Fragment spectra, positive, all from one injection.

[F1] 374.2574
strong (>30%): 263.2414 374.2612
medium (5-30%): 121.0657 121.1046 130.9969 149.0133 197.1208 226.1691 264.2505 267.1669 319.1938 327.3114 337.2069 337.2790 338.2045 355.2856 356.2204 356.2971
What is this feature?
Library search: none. No formula scored well. Low-mass fragments fit 121.0657 C8H9O+. Observed at 9.2 min.

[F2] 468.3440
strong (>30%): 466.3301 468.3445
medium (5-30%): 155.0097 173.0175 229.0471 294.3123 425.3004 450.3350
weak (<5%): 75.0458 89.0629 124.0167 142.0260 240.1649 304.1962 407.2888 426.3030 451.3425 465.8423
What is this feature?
Composition C23H51NO6P+; not identified further. Likely class: Glycerophospholipids. Observed at 8.6 min.
Peaks: m/z 142.0260 C2H9NO4P+; m/z 155.0097 C3H8O5P+; m/z 407.2888 C21H44O5P+; m/z 425.3004 C21H46O6P+; m/z 450.3350 C23H49NO5P+; m/z 468.3445 precursor

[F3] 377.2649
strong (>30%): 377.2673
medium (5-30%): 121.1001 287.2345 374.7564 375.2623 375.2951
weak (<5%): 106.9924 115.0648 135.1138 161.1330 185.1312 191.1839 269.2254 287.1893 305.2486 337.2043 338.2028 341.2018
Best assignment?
Best ion formula, uncertain: C21H38NaO4+. A better scan would help confirm this. Observed at 9.0 min.

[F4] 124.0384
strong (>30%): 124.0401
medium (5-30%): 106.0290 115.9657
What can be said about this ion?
Best ion formula, uncertain: C6H6NO2+. A better scan would help confirm this. Observed at 8.7 min.

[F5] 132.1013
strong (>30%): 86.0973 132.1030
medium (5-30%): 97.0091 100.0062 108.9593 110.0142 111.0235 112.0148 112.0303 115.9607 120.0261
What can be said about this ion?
Ion C6H14NO2+, likely [M+H]+ of C6H13NO2; structure open. Observed at 8.7 min.

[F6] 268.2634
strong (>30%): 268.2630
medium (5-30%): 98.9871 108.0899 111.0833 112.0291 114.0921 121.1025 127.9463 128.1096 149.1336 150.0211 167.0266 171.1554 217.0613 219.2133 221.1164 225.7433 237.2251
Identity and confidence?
Best ion formula, uncertain: C17H34NO+. A better scan would help confirm this. Observed at 8.9 min.

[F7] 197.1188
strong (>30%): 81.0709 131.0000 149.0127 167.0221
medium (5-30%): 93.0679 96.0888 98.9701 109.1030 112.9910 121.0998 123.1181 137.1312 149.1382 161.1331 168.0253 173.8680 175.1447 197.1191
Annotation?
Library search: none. No formula scored well. Low-mass fragments fit 81.0709 C6H9+. Observed at 9.0 min.

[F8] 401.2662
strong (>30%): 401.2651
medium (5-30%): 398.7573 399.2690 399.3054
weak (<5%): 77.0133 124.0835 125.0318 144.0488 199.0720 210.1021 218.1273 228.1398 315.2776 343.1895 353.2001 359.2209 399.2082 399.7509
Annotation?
Best ion formula, uncertain: C23H38NaO4+. A better scan would help confirm this. Observed at 9.1 min.

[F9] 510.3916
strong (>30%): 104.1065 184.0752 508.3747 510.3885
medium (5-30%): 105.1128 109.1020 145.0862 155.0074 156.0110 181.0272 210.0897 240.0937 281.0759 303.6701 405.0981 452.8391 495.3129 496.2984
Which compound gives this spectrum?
Best ion formula, uncertain: C26H57NO6P+. Observed at 8.7 min.

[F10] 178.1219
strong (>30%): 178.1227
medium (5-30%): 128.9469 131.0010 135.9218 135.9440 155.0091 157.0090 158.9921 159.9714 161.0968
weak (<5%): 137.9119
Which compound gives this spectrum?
Composition C11H16NO+; not identified further. A better scan would help confirm this. Observed at 8.9 min.

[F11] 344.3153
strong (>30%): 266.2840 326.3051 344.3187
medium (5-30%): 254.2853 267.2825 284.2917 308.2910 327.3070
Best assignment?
A weak lead: Cer 20:0;O2, C20H41NO3, [M+H]+. A better scan would help confirm this. Observed at 8.6 min.
Peaks: m/z 254.2853 C17H36N+; m/z 266.2840 C18H36N+; m/z 326.3051 C20H40NO2+; m/z 344.3187 precursor

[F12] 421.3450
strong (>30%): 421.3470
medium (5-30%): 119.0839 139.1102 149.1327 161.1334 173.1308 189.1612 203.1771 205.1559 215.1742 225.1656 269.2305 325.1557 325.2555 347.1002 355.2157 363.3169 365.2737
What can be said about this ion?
Composition C30H45O+; not identified further. A better scan would help confirm this. Observed at 8.8 min.

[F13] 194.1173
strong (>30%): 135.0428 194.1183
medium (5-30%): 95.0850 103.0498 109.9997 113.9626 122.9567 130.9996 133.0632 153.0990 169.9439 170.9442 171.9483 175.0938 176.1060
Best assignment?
Ion C11H16NO2+, likely [M+H]+ of C11H15NO2; structure open. Observed at 8.8 min.

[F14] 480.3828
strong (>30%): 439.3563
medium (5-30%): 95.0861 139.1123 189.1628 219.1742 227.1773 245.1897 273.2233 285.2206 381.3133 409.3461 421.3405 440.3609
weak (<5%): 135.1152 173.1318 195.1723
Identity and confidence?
Best ion formula, uncertain: C32H50NO2+. This ion alone may not settle the call. Observed at 8.8 min.
Peaks: m/z 95.0861 C7H11+; m/z 135.1152 C10H15+; m/z 139.1123 C9H15O+; m/z 173.1318 C13H17+; m/z 189.1628 C14H21+; m/z 195.1723 C13H23O+; m/z 219.1742 C15H23O+; m/z 227.1773 C17H23+; m/z 245.1897 C17H25O+; m/z 285.2206 C20H29O+; m/z 381.3133 C27H41O+; m/z 409.3461 C29H45O+; m/z 439.3563 C30H47O2+

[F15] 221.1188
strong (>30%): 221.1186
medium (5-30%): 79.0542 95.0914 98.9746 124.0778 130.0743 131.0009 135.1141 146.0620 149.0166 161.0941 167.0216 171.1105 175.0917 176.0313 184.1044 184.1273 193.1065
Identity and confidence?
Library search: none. No formula scored well. Low-mass fragments fit 79.0542 C6H7+. Observed at 9.0 min.

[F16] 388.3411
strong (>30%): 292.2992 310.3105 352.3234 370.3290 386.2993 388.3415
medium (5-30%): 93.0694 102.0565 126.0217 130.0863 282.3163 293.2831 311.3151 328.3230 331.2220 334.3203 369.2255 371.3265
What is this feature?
Ion C22H46NO4+, likely [M+H]+ of C22H45NO4; structure open. Observed at 8.8 min.
Peaks: m/z 93.0694 C7H9+; m/z 130.0863 C6H12NO2+; m/z 282.3163 C19H40N+; m/z 292.2992 C20H38N+; m/z 293.2831 C20H37O+; m/z 310.3105 C20H40NO+; m/z 370.3290 C22H44NO3+; m/z 388.3415 precursor

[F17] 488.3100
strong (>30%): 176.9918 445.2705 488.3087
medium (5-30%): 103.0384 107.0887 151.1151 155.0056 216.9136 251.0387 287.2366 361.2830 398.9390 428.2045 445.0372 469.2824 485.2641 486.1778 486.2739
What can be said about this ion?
Best ion formula, uncertain: C23H48NNaO6P+. Observed at 8.7 min.

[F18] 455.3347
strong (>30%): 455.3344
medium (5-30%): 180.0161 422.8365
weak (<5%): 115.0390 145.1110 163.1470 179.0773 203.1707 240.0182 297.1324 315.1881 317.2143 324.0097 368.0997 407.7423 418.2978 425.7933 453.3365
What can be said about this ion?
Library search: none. No formula scored well. Low-mass fragments fit 115.0390 C5H7O3+. Observed at 8.6 min.

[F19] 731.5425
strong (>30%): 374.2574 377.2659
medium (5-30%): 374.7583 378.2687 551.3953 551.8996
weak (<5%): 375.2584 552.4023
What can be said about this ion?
Best ion formula, uncertain: C42H76NaO8+. A better scan would help confirm this. Observed at 9.0 min.
Peaks: m/z 551.3953 C32H55O7+

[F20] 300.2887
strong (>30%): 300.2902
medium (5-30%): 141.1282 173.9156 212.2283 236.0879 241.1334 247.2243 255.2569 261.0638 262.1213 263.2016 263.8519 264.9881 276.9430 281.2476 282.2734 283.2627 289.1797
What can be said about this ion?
Composition C18H38NO2+; not identified further. Observed at 8.9 min.

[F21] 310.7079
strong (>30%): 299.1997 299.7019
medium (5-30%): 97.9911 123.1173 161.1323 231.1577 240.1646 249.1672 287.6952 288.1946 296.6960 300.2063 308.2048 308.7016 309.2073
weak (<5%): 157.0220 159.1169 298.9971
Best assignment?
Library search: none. No formula scored well. Observed at 8.6 min.

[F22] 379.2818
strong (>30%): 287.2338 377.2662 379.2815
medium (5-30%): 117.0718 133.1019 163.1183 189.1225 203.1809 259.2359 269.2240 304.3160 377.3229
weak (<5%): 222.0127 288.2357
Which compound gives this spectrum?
Composition C23H39O4+; not identified further. A better scan would help confirm this. Observed at 9.1 min.

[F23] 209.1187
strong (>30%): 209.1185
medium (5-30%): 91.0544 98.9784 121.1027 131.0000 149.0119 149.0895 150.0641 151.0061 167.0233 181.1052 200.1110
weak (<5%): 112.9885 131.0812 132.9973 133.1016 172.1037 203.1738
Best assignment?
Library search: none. No formula scored well. Low-mass fragments fit 133.1016 C10H13+, 91.0544 C7H7+. Observed at 9.1 min.

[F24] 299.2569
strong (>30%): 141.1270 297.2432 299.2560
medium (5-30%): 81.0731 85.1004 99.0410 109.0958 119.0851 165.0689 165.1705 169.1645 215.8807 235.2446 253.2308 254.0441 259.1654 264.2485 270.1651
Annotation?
Composition C18H35O3+; not identified further. Much of the strong signal is not assigned to this ion. Observed at 8.8 min.

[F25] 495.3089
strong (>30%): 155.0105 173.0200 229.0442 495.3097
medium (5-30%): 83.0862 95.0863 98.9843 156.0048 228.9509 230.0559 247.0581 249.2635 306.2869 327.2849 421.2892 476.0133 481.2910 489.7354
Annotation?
A weak lead: LPG 18:0, C24H49O9P, [M+H-H2O]+. A better scan would help confirm this. Observed at 8.7 min.
Peaks: m/z 83.0862 C6H11+; m/z 95.0863 C7H11+; m/z 98.9843 H4O4P+; m/z 155.0105 C3H8O5P+; m/z 173.0200 C3H10O6P+; m/z 481.2910 C23H46O8P+; m/z 495.3097 precursor

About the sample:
Organism: Mus musculus
Mass spectrometer: maXis
Preparation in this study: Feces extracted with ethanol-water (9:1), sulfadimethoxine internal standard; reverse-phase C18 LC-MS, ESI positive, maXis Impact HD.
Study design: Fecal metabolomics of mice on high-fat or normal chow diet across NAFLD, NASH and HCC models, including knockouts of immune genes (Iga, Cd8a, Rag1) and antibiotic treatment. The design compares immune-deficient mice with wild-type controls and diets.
Genotype: wild type
Time: 6 months
Method: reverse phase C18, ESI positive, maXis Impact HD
Material: feces
Health: NASH, obesity
Strain: C57Bl/6
Extract: ethanol-water (9:1)
Treatment: high-fat diet
Antibiotics: none
Project: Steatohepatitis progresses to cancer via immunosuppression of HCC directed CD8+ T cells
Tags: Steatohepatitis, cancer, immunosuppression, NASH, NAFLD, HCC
